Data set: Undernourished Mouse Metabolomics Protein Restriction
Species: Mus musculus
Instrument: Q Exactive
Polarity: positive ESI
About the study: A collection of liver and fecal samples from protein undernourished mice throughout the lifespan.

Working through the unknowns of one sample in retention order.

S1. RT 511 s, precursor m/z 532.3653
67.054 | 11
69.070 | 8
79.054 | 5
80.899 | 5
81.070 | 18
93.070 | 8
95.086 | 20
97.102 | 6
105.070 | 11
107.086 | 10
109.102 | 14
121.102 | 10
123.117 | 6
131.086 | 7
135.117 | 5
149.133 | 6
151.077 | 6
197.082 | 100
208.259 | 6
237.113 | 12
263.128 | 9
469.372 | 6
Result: Ion C31H50NO6+, likely [M+NH4]+ of C31H46O6; structure open.

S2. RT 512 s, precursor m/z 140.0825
56.050 | 4
57.045 | 7 (C2H5N2+)
58.029 | 25 (C2H4NO+)
58.066 | 11 (C3H8N+)
70.065 | 3
71.061 | 6 (C3H7N2+)
72.045 | 2
81.045 | 5 (C4H5N2+)
82.065 | 3
83.061 | 5 (C4H7N2+)
95.061 | 4
97.076 | 5 (C5H9N2+)
98.072 | 100 (C4H8N3+)
99.056 | 22 (C4H7N2O+)
99.075 | 3
99.092 | 3
108.069 | 3
116.972 | 4
122.072 | 43 (C6H8N3+)
123.092 | 3
140.082 | 44 (precursor)
Result: Ion C6H10N3O+, likely [M+H]+ of C6H9N3O; structure open.

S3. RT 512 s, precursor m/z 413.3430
55.055 | 14 (C4H7+)
57.070 | 7 (C4H9+)
67.054 | 6 (C5H7+)
69.070 | 24 (C5H9+)
71.086 | 6 (C5H11+)
81.070 | 16 (C6H9+)
83.086 | 10 (C6H11+)
95.086 | 16 (C7H11+)
109.102 | 9 (C8H13+)
123.081 | 9 (C8H11O+)
135.081 | 7 (C9H11O+)
149.096 | 7 (C10H13O+)
151.076 | 100 (C9H11O2+)
165.092 | 62 (C10H13O2+)
177.092 | 18
179.107 | 16 (C11H15O2+)
189.092 | 8 (C12H13O2+)
191.107 | 34 (C12H15O2+)
203.107 | 6
205.123 | 42
219.139 | 7
413.342 | 49 (precursor)
Result: Tentatively CC(C)=CCCC(C)CCCC(C)=CCCC1(C)CCc2cc(O)c(C)c(C)c2O1 or a related isomer (C28H44O2, [M+H]+). Class: Prenol lipids.
Ranked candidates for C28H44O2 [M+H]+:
  CC(C)=CCCC(C)CCCC(C)=CCCC1(C)CCc2cc(O)c(C)c(C)c2O1: 0.37
  CC(=CCCC1(C)CCc2c(C)c(O)cc(C)c2O1)CCC=C(C)CCCC(C)C: 0.20
  C=CC(C(C)CCC=C(C)CCCC(C)C)C1(C)CCc2c(C)c(O)cc(C)c2O1: 0.03
  none of these: 0.40

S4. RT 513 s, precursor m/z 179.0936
56.014 | 4
68.050 | 13 (C4H6N+)
69.045 | 4 (C3H5N2+)
81.045 | 2
83.061 | 3
95.061 | 40 (C5H7N2+)
96.045 | 2
96.056 | 5 (C4H6N3+)
97.040 | 4 (C4H5N2O+)
110.072 | 7 (C5H8N3+)
120.056 | 7 (C6H6N3+)
136.087 | 3
137.083 | 100 (C6H9N4+)
138.103 | 3
161.083 | 5 (C8H9N4+)
162.103 | 3
179.094 | 22 (precursor)
Result: Ion C8H11N4O+, likely [M+H]+ of C8H10N4O; structure open.

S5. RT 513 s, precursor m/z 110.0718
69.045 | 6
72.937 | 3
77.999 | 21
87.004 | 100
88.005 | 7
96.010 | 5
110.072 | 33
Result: Ion C5H8N3+, likely [M+H]+ of C5H7N3; structure open. Some main peaks are unassigned, so the spectrum may be mixed.

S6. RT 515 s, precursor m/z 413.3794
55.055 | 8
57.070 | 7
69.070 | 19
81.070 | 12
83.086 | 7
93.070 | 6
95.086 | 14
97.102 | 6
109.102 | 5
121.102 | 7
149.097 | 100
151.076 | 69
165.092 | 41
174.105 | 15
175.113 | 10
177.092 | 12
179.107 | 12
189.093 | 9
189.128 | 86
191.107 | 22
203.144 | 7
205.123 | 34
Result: Tentatively alpha-Tocopherol, Cc1c(C)c2c(c(C)c1O)CCC(C)(CCCC(C)CCCC(C)CCCC(C)C)O2 or a related isomer (C29H50O2, [M+H-H2O]+).

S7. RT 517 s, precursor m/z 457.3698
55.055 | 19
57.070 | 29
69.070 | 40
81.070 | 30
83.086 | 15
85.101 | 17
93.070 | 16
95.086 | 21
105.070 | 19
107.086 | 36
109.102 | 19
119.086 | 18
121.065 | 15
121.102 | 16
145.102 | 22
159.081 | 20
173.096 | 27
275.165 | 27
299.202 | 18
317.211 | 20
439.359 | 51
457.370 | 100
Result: Losses from the precursor: H2O to 439.359. Low-mass fragments fit 121.065 C8H9O+, 107.086 C8H11+, 95.086 C7H11+, 93.070 C7H9+, 85.101 C6H13+, 83.086 C6H11+, 81.070 C6H9+, 69.070 C5H9+, 57.070 C4H9+, 55.055 C4H7+. Candidate ion formulas, none certain: C27H53O3S+ (59% of fragment height). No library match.

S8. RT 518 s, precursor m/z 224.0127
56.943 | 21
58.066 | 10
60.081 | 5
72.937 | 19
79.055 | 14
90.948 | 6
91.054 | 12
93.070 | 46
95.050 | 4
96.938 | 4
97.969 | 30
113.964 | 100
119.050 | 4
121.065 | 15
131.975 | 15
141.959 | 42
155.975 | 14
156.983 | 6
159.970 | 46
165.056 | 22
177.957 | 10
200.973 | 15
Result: Reads as inorganic or metal-containing ion.

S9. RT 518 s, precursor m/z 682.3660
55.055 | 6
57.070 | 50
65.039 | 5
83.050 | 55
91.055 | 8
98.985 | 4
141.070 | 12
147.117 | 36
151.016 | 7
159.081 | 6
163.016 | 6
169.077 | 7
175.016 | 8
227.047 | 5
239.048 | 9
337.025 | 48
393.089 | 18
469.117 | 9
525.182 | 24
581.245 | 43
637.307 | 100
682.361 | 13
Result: Losses from the precursor: C2H7N to 637.307. Low-mass fragments fit 141.070 C11H9+, 91.055 C7H7+, 83.050 C5H7O+, 65.039 C5H5+, 57.070 C4H9+, 55.055 C4H7+. No confident formula. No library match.

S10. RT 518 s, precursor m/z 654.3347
55.055 | 4
57.070 | 40 (C4H9+)
65.039 | 3
83.049 | 39 (C5H7O+)
91.055 | 7 (C7H7+)
105.070 | 4 (C8H9+)
119.086 | 3
141.070 | 6 (C11H9+)
147.117 | 30 (C11H15+)
151.016 | 5
159.081 | 3
163.016 | 4 (C5H8O4P+)
169.077 | 4
175.016 | 6 (C6H8O4P+)
227.048 | 4
239.048 | 7
337.025 | 41 (C18H10O5P+)
393.087 | 19 (C15H23O8P2+)
469.119 | 8
525.183 | 15
581.245 | 52
637.307 | 100
Result: Best ion formula, uncertain: C33H54NO8P2+.

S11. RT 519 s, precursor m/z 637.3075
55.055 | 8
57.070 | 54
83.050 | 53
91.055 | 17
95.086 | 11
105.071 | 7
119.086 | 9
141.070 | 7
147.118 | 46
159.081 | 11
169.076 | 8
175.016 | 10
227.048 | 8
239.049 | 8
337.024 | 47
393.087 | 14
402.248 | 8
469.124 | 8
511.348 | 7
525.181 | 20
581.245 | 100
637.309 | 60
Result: Losses from the precursor: C4H8 to 581.245. Low-mass fragments fit 141.070 C11H9+, 91.055 C7H7+, 83.050 C5H7O+, 57.070 C4H9+, 55.055 C4H7+. Often a marker: 91.055 (benzyl or tropylium); isomers are possible. No confident formula. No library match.

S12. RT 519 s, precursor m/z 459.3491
55.055 | 10 (C4H7+)
67.055 | 5 (C5H7+)
69.070 | 15 (C5H9+)
81.070 | 12 (C6H9+)
83.086 | 7 (C6H11+)
93.070 | 5 (C7H9+)
95.086 | 10 (C7H11+)
97.102 | 6 (C7H13+)
107.086 | 8 (C8H11+)
109.102 | 9 (C8H13+)
121.102 | 5 (C9H13+)
137.097 | 9 (C9H13O+)
149.097 | 14 (C10H13O+)
163.112 | 7 (C11H15O+)
165.092 | 100 (C10H13O2+)
177.092 | 10 (C11H13O2+)
191.107 | 8 (C12H15O2+)
203.108 | 6
205.123 | 12 (C13H17O2+)
413.346 | 6
441.337 | 20 (C29H45O3+)
459.347 | 8 (precursor)
Result: Ion C29H47O4+, likely [M+H]+ of C29H46O4; structure open. Class: Prenol lipids.
Ranked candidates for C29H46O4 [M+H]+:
  CC(=CCCC(C)CCCC(C)CCCC1(C)CCc2c(C)c(O)c(C)c(C)c2O1)C(=O)O (in silico): 0.14
  Cc1c(C)c2c(c(C=O)c1O)CCC(C)(C(=O)CCC(C)CCCC(C)CCCC(C)C)O2: 0.10
  none of these: 0.76

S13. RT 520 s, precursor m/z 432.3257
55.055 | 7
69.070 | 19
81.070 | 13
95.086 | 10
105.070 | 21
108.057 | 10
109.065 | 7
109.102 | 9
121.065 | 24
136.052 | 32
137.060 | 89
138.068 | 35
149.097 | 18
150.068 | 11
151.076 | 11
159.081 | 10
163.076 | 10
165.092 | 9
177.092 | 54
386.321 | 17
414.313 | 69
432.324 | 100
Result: Losses from the precursor: CH2O2 to 386.321. Low-mass fragments fit 151.076 C9H11O2+, 109.102 C8H13+, 105.070 C8H9+, 95.086 C7H11+, 81.070 C6H9+, 69.070 C5H9+, 55.055 C4H7+. No confident formula. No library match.

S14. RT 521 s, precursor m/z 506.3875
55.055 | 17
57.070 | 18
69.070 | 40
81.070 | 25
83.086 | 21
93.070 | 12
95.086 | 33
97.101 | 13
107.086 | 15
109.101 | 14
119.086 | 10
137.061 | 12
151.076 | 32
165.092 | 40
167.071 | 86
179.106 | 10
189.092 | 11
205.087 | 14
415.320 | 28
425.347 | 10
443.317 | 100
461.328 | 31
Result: Losses from the precursor: C2H7N to 461.328. Low-mass fragments fit 109.101 C8H13+, 107.086 C8H11+, 97.101 C7H13+, 95.086 C7H11+, 93.070 C7H9+, 83.086 C6H11+, 81.070 C6H9+, 69.070 C5H9+, 57.070 C4H9+, 55.055 C4H7+. No confident formula. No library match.

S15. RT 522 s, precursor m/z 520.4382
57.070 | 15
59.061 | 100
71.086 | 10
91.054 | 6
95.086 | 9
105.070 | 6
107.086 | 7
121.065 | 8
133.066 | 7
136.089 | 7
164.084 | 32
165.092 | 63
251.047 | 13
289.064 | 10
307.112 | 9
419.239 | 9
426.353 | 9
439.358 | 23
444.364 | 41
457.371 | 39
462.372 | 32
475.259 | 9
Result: The ion is C32H58NO4+. A better scan would help confirm this.
